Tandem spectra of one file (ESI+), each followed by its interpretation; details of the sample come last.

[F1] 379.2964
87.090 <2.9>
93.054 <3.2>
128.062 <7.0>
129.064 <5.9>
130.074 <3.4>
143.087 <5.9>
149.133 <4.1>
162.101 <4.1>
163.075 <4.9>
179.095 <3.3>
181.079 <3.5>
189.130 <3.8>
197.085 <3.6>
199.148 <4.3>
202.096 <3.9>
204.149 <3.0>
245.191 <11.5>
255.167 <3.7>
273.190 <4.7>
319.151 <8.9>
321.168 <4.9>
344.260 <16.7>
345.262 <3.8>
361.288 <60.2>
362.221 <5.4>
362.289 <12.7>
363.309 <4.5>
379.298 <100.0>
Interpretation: Ion formula probably C22H39N2O3+. This scan alone may not settle the call. RT = 268 s

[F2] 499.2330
95.048 <4.2> C6H7O+
159.079 <6.0>
197.097 <4.0> C14H13O+
199.110 <4.2>
245.118 <9.7> C15H17O3+
249.130 <4.5>
279.138 <4.4> C19H19O2+
291.136 <4.5>
319.132 <4.0>
333.184 <5.6>
351.194 <8.1> C23H27O3+
353.175 <5.2> C22H25O4+
361.179 <4.2> C24H25O3+
375.194 <8.3>
376.204 <4.3> C25H28O3+•
379.191 <16.7> C24H27O4+
380.197 <6.9>
381.163 <4.2>
393.208 <11.4>
397.202 <27.5> C24H29O5+
398.206 <7.0>
403.188 <11.0>
421.200 <15.7> C26H29O5+ (loss of C2H6O3)
422.205 <6.5>
439.212 <26.1> C26H31O6+ (loss of C2H4O2)
440.214 <7.2>
457.223 <8.4> C26H33O7+ (loss of C2H2O)
499.232 <100.0> C28H35O8+ (precursor)
Interpretation: Likely formula C28H34O8 ([M+H]+, ion C28H35O8+). RT = 269 s

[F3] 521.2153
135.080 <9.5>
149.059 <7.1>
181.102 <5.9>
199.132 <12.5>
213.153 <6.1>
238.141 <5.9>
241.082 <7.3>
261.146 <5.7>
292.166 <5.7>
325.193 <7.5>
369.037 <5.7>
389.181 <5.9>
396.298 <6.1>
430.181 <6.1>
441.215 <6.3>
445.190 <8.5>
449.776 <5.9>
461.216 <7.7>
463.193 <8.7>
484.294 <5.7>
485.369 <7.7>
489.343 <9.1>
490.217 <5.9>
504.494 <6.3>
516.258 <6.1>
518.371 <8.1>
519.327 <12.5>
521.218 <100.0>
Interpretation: Composition C28H34NaO8+; not identified further. This ion alone may not settle the call. RT = 269 s

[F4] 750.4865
89.059 <8.2> C4H9O2+
133.086 <40.7> C6H13O3+
140.999 <7.2>
143.106 <100.0> C8H15O2+
177.118 <6.8>
221.117 <12.4> C13H17O3+
249.055 <8.2> C16H9O3+
250.182 <16.5>
252.153 <7.2>
266.173 <6.8>
301.154 <7.4>
320.945 <6.8>
330.304 <7.0>
388.158 <6.8>
405.238 <9.9>
446.289 <6.5>
499.221 <8.0>
502.223 <8.6>
597.367 <7.6>
618.091 <7.2>
651.394 <16.9> C32H59O13+ (loss of C2H13NO3)
696.110 <7.8>
733.470 <9.3>
734.468 <9.7>
747.256 <7.4>
747.397 <8.4>
748.432 <15.4>
750.481 <72.8> C34H72NO16+ (precursor)
Interpretation: Likely formula C34H68O16 ([M+NH4]+, ion C34H72NO16+). This scan alone may not settle the call. RT = 269 s.
Possible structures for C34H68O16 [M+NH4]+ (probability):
0.14 CCCCCC(=O)OCCOCCOCCOCCOCCOCCOCCOCCOCCOCCOCCOCCOCCOCCO (in silico)
0.86 not listed

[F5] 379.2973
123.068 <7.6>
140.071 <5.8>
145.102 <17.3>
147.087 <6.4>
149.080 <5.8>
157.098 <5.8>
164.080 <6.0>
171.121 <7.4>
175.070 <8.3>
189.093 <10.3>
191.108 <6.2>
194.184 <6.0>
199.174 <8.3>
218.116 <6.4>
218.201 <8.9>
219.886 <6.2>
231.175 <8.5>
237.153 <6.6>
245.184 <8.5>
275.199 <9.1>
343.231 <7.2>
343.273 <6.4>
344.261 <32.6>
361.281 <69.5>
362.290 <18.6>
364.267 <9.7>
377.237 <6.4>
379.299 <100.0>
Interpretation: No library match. Formula: undetermined. Precursor loses H2O + NH3 to 344.261. Fragments with one fitting formula: 157.098 C7H13N2O2+, 140.071 C7H10NO2+. RT = 269 s

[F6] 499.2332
95.049 <10.2> C6H7O+
147.080 <4.8> C10H11O+
185.095 <6.4> C13H13O+
197.098 <5.5>
209.097 <5.1> C15H13O+
211.113 <5.0> C15H15O+
215.072 <4.9>
225.128 <6.3> C16H17O+
237.129 <5.1>
245.119 <6.3>
249.125 <5.4>
275.143 <6.7> C20H19O+
333.186 <5.7> C23H25O2+
351.194 <13.4> C23H27O3+
361.178 <6.1>
375.195 <6.0> C25H27O3+
379.189 <20.0> C24H27O4+
380.197 <6.5> C24H28O4+•
393.207 <12.3> C25H29O4+
397.202 <35.6> C24H29O5+
398.205 <7.4>
403.190 <11.2> C26H27O4+ (loss of C2H8O4)
421.202 <23.3> C26H29O5+ (loss of C2H6O3)
422.205 <8.9>
439.212 <24.1> C26H31O6+ (loss of C2H4O2)
440.221 <8.0> C26H32O6+•
457.223 <8.4> C26H33O7+ (loss of C2H2O)
499.233 <100.0> C28H35O8+ (precursor)
Interpretation: Likely formula C28H34O8 ([M+H]+, ion C28H35O8+). RT = 269 s

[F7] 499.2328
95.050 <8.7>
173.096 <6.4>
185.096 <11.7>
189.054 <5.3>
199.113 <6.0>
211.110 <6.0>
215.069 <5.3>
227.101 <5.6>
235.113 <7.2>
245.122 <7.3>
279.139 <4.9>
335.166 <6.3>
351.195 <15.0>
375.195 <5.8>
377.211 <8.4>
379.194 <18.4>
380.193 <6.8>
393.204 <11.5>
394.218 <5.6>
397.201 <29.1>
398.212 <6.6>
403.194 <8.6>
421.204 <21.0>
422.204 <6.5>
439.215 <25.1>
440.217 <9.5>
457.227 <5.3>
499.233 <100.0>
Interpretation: Composition C28H35O8+; not identified further. This scan alone may not settle the call. RT = 270 s

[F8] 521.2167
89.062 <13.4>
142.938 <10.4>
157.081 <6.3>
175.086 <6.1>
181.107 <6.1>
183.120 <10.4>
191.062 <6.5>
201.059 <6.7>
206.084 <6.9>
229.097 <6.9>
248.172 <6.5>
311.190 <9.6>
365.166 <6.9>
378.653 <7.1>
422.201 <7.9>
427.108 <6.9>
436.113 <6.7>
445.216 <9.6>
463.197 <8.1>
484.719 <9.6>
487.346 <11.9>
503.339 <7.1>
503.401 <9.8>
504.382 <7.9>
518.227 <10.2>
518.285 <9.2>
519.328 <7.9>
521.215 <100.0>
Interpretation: Ion formula probably C28H34NaO8+. This ion alone may not settle the call. RT = 270 s

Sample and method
Sample origin: Homo sapiens
MS platform: maXis
Study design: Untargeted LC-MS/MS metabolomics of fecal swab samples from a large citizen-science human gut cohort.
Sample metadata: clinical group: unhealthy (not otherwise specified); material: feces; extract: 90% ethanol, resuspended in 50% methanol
Dataset: AmericanGut3K dataset
Tags: Fecal
